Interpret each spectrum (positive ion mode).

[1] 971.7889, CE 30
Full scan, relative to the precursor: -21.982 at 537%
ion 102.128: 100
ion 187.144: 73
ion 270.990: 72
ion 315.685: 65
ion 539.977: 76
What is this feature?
Best ion formula, uncertain: C63H104NO6+. The selected precursor is its M+1 isotope peak. RT 1230 s.

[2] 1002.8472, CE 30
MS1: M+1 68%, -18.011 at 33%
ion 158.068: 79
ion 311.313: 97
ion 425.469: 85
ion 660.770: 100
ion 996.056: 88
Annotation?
Best ion formula, uncertain: C65H112NO6+. This scan alone may not settle the call. Some main peaks are unassigned, so the spectrum may be mixed. RT 1230 s.

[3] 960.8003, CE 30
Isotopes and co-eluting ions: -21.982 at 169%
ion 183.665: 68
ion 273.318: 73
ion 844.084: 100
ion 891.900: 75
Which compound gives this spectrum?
Composition C62H106NO6+; not identified further. This scan alone may not settle the call. Some main peaks are unassigned, so the spectrum may be mixed. RT 1230 s.

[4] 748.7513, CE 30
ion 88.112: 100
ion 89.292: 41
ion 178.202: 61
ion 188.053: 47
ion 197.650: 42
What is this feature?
Best ion formula, uncertain: C49H98NO3+. This scan alone may not settle the call. Some main peaks are unassigned, so the spectrum may be mixed. The spectrum may be mixed. RT 1230 s.

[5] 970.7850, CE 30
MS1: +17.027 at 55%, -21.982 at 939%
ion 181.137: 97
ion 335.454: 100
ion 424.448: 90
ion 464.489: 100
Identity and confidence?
Best ion formula, uncertain: C63H104NO6+. This scan alone may not settle the call. Some main peaks are unassigned, so the spectrum may be mixed. RT 1230 s.

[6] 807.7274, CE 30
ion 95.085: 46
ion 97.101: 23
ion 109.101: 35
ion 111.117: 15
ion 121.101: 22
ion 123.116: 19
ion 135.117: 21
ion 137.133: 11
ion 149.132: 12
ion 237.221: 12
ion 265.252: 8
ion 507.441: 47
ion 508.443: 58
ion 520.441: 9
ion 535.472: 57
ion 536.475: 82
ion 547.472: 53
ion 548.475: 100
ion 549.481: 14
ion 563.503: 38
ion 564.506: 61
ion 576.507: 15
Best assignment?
Composition C50H96NO6+; not identified further. The selected precursor is its M+1 isotope peak. RT 1230 s.

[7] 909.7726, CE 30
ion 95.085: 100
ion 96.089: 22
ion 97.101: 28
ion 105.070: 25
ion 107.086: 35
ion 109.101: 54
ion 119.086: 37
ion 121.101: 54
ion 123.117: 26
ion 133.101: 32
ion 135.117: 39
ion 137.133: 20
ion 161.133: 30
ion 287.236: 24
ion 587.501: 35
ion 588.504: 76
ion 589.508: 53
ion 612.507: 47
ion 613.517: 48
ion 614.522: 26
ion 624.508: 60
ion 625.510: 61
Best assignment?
Best ion formula, uncertain: C58H102NO6+. RT 1230 s.

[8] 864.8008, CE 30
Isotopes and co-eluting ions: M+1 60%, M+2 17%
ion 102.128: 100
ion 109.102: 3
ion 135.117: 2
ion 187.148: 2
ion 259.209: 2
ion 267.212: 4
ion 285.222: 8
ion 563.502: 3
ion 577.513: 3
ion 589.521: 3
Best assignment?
Best ion formula, uncertain: C54H106NO6+. RT 1231 s.

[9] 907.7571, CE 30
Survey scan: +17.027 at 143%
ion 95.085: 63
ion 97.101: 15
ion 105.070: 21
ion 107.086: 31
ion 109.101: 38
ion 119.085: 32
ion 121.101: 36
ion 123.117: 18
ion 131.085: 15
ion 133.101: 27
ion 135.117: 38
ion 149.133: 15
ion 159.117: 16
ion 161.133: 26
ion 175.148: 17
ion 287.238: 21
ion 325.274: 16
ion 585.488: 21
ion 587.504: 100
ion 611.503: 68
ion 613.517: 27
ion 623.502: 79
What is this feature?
Composition C58H100NO6+; not identified further. The selected precursor is its M+1 isotope peak. RT 1231 s.

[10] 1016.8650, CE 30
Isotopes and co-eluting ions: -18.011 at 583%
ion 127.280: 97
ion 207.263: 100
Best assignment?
Best ion formula, uncertain: C66H114NO6+. This scan alone may not settle the call. Some main peaks are unassigned, so the spectrum may be mixed. RT 1231 s.

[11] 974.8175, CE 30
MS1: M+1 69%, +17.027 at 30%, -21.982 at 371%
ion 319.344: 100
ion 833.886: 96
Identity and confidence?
Best ion formula, uncertain: C63H108NO6+. This scan alone may not settle the call. Some main peaks are unassigned, so the spectrum may be mixed. RT 1231 s.

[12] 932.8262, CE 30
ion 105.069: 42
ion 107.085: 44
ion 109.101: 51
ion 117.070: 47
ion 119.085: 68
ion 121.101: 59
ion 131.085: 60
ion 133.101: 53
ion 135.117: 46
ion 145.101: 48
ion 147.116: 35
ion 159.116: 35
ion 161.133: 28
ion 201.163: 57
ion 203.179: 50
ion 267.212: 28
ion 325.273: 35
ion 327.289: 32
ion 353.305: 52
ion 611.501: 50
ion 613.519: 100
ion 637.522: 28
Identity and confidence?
Fragments with one fitting formula: 159.116 C12H15+, 147.116 C11H15+, 145.101 C11H13+, 133.101 C10H13+, 131.085 C10H11+, 121.101 C9H13+, 119.085 C9H11+, 117.070 C9H9+, 109.101 C8H13+, 107.085 C8H11+, 105.069 C8H9+. The spectrum may be mixed. RT 1231 s.

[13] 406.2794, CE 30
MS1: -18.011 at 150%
ion 88.112: 100 (C5H14N+)
ion 102.128: 23 (C6H16N+)
ion 135.864: 12
ion 172.188: 14
ion 202.057: 14
ion 371.373: 14
Best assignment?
Best ion formula, uncertain: C20H40NO7+. Another ion of the same compound would help confirm this. RT 1231 s.

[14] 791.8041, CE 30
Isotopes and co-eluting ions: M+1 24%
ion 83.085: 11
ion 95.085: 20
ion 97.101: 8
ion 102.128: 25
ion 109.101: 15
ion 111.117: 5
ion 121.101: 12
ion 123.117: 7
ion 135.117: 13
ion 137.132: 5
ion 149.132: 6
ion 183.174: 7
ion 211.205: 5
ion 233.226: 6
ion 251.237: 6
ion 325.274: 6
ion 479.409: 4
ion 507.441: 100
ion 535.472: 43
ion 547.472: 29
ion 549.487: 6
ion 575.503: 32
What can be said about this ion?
Fragments with one fitting formula: 149.132 C11H17+, 135.117 C10H15+, 123.117 C9H15+, 121.101 C9H13+, 109.101 C8H13+, 102.128 C6H16N+, 97.101 C7H13+, 95.085 C7H11+, 83.085 C6H11+. RT 1232 s.

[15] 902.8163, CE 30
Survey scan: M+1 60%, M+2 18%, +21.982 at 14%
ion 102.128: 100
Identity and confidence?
Composition C57H108NO6+; not identified further. Likely class: Glycerolipids. This scan alone may not settle the call. RT 1232 s.

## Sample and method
Source: Caenorhabditis elegans
Acquired on: Thermo Orbitrap ID-X Tribrid
Method: positive mode lipidomics, C18
Time: day 1 adult
Genotype: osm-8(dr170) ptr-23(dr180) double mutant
Material: whole worms (day 1 adults)
Medium: NGM plates with OP50, 51 mM NaCl
This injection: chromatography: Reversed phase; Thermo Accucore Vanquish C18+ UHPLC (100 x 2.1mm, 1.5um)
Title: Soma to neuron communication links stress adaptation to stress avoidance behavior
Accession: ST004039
